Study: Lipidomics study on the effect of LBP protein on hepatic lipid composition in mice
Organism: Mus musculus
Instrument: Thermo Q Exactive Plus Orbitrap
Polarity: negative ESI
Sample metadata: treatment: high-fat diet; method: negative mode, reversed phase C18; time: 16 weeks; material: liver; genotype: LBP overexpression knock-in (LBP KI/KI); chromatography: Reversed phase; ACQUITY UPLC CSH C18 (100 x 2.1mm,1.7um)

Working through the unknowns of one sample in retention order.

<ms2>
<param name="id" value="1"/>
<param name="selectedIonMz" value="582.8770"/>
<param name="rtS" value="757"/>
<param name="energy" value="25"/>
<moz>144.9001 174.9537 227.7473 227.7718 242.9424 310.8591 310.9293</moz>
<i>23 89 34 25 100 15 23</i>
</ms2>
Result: Reads as inorganic or metal-containing ion.

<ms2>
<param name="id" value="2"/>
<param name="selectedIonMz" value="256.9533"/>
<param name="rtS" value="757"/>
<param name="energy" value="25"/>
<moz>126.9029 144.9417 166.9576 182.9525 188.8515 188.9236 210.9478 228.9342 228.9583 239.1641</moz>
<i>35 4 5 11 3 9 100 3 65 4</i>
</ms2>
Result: Reads as inorganic or metal-containing ion.

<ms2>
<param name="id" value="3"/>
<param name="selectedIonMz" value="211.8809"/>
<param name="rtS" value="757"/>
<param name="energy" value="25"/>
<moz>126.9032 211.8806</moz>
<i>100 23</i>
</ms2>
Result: Reads as inorganic or metal-containing ion.
